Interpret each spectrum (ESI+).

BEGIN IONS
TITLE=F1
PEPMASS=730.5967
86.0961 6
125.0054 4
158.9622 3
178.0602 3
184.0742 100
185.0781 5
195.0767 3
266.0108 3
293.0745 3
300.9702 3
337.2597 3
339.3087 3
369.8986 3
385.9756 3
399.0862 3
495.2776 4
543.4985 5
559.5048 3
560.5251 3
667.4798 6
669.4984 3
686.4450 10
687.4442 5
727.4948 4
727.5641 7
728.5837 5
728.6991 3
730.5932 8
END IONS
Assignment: Tentatively the lipid SM 36:2;O2 (C41H81N2O6P, [M+H]+). What was isolated is the M+1 isotope of that ion. (p = 0.58). Observed at 14.3 min.

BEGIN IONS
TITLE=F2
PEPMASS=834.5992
81.0335 5 C5H5O+
86.0967 16 C5H12N+
124.9979 5
146.9820 61
175.0715 4
175.0962 7 C8H15O4+
184.0743 78 C5H15NO4P+
267.0042 4
289.1663 4
354.9760 4
629.5533 6 C41H73O4+
630.5561 7
649.5212 4
650.5151 5
651.5272 17
651.5866 4 C41H80O3P+
653.5335 8
664.4580 4
686.4413 6
709.5404 4
775.5247 9
776.5331 4
778.5499 4
831.6562 7
831.7498 5
832.5827 32
832.8572 4
834.5991 100 precursor
END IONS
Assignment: Ion C48H85NO8P+, likely [M+H]+ of C48H84NO8P; structure open. Class: Glycerophospholipids. (p = 0.85). Observed at 14.4 min.

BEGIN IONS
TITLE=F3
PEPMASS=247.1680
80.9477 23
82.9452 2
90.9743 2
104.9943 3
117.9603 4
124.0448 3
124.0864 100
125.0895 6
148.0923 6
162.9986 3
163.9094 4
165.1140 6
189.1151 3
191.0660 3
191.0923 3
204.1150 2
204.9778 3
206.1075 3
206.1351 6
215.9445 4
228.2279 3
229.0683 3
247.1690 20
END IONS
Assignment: Tentative composition C12H19N6+. This scan alone may not settle the call. Observed at 14.4 min.

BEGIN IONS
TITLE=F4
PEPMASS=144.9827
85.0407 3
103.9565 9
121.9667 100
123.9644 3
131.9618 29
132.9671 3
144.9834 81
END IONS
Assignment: Likely inorganic or metal-containing ion. This scan alone may not settle the call. (p = 0.68). Observed at 14.5 min.

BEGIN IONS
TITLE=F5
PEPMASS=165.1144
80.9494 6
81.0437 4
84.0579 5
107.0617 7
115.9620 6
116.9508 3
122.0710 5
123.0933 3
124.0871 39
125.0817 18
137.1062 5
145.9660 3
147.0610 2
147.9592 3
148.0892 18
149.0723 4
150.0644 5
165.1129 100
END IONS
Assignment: The ion is C8H13N4+. Observed at 14.5 min.

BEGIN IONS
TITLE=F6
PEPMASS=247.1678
80.9489 18
102.8554 3
106.0889 3
107.9666 3
124.0880 100 C6H10N3+
125.0881 13
132.9884 2
145.9680 5
146.0702 2
148.0877 15 C8H10N3+ (C4H9N3 lost)
179.0164 3
181.9694 3
189.1117 3
191.0594 2
206.1415 11 C10H16N5+ (C2H3N lost)
221.9967 3
229.0655 3
229.9583 3
247.1710 16
END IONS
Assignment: Tentative composition C12H19N6+. This scan alone may not settle the call. (p = 0.90). Observed at 14.3 min.

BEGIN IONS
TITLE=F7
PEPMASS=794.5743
86.0956 6
130.0986 7
134.0726 2
136.0867 4
146.9842 8 C4H4O4P+
184.0746 100 C5H15NO4P+
185.0779 3
186.0800 3
589.5196 3
611.4985 2
612.4866 3
731.4828 2
735.4847 3
790.5375 2
790.6366 3
791.5714 3
792.5416 2
792.6155 3
794.5662 20 precursor
END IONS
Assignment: Ion C45H81NO8P+, likely [M+H]+ of C45H80NO8P; structure open. (p = 0.75). Observed at 14.4 min.

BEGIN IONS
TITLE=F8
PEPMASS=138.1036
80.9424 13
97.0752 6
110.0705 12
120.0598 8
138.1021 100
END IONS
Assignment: Tentative composition C7H12N3+. This scan alone may not settle the call. Observed at 14.3 min.

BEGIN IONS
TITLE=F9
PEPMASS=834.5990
86.0929 4
109.0763 4
125.0012 14 C2H6O4P+
136.0869 4
146.9820 52
151.1176 4
184.0737 100 C5H15NO4P+
185.0755 9
237.1490 4
250.9653 6
301.2087 4
312.9622 5
328.9771 5
445.1190 6
499.8627 4
506.3563 4
526.3366 4
598.9901 4
629.5451 11
650.5807 5
651.5347 24
652.5341 12
775.5416 8
778.5460 4
808.0319 5
832.4092 4
832.5809 22
834.6037 92 precursor
END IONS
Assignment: Ion C48H85NO8P+, likely [M+H]+ of C48H84NO8P; structure open. Class: Glycerophospholipids. (p = 0.88). Observed at 14.3 min.

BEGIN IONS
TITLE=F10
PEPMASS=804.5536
86.0975 14 C5H12N+
95.0846 6
96.0875 3
123.1181 4 C9H15+
125.0004 5
138.1060 6
146.9823 51 C2H5NaO4P+
184.0741 59
185.0761 5
465.2363 4
466.2383 3 C24H37NO6P+
599.5137 8 C34H73NaO4P+
601.5150 4
603.5272 4
619.4708 3
621.4886 20
622.4896 9
623.4928 7
624.5648 3
625.5229 5
685.4374 3
745.4810 10 C41H71NaO8P+ (C3H9N lost)
749.5033 3
749.5704 3
800.5602 3
801.6229 4
802.5416 11
804.5530 100 precursor
END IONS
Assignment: Tentative composition C44H80NNaO8P+. (p = 0.62). Observed at 14.5 min.

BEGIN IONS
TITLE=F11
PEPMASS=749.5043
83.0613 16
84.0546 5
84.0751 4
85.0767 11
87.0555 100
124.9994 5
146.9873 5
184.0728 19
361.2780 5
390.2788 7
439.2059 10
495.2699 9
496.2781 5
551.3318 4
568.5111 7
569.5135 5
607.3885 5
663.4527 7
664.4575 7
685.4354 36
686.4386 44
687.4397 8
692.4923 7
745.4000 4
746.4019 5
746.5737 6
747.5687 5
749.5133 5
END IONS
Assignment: Small ions: 87.0555 C3H7N2O+, 85.0767 C4H9N2+, 83.0613 C4H7N2+. Observed at 14.5 min.

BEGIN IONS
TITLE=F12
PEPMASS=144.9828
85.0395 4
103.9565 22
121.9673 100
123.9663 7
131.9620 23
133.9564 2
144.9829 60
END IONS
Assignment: Likely inorganic or metal-containing ion. (p = 0.80). Observed at 14.5 min.

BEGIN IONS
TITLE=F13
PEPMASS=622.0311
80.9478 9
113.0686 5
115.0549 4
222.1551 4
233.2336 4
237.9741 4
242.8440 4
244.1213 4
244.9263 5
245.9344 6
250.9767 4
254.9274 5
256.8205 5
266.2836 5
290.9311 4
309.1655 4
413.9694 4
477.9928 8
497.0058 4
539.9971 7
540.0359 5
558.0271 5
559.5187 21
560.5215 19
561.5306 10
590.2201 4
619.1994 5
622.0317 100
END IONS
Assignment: Small ions: 115.0549 C9H7+. Observed at 14.2 min.

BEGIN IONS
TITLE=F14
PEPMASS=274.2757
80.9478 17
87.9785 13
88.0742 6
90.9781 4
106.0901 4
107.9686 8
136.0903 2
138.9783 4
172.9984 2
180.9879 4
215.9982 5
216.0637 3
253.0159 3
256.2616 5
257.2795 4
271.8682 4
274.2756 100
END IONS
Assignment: Tentative composition C16H36NO2+. This scan alone may not settle the call. Observed at 14.2 min.

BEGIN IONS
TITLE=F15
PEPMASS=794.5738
86.0956 5
124.9981 4
127.0880 4
129.1018 2
130.0983 16
130.1252 4
133.0805 3
136.0921 6
138.1030 3
146.9840 15 C4H4O4P+
166.0624 3
167.9783 2
184.0744 100 C5H15NO4P+
185.0779 12
542.4987 3
551.3156 2
589.5170 6
591.5275 3
612.4990 3
651.5311 7
652.5364 4
666.4771 4
725.5613 6
726.5482 3
790.6006 3
791.4695 3
792.5752 4
794.5857 20
END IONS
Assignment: Ion C45H81NO8P+, likely [M+H]+ of C45H80NO8P; structure open. Class: Glycerophospholipids. (p = 0.98). Observed at 14.5 min.

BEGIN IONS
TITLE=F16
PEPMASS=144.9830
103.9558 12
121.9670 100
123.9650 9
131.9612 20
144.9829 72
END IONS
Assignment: Likely inorganic or metal-containing ion. (p = 0.80). Observed at 14.5 min.

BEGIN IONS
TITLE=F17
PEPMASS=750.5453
80.9475 5
86.0963 6 C5H12N+
89.0597 4
125.0002 7 C2H6O4P+
146.9783 10
165.0919 5 C10H13O2+
184.0733 100 C5H15NO4P+
244.8445 8
287.2364 7
361.2725 14
362.2880 4 C26H36N+
363.2860 6
417.2240 5
487.3310 4
488.9702 4
496.3319 4
519.2639 4
547.4668 5
551.8911 4
559.5187 6
567.3289 4
568.5132 12 C38H66NO2+
609.5242 6
610.5369 5 C37H73NO3P+
633.4931 4 C42H65O4+
635.5376 5
747.7822 4
750.5463 7 precursor
END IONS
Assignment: Tentative composition C43H77NO7P+. Class: Glycerophospholipids. (p = 0.75). Observed at 14.3 min.

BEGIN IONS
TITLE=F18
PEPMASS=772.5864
124.9998 6 C2H6O4P+
184.0739 100 C5H15NO4P+
185.0821 3
693.9792 2
736.0385 3
768.5881 3
769.5970 4
770.5985 3
772.5838 26 precursor
END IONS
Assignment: The ion is C43H83NO8P+. Class: Glycerophospholipids. This scan alone may not settle the call. (p = 0.97). Observed at 14.3 min.

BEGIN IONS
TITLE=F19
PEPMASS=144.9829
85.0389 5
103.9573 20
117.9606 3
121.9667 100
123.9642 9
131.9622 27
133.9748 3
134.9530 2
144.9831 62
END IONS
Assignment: Likely inorganic or metal-containing ion. (p = 0.80). Observed at 14.5 min.

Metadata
Organism or sample type: Homo sapiens
Instrument: maXis 4G
Preparation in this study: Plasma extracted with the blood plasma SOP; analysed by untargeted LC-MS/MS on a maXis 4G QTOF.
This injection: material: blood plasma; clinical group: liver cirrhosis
Study: Nobel twin study blood plasma
Accession: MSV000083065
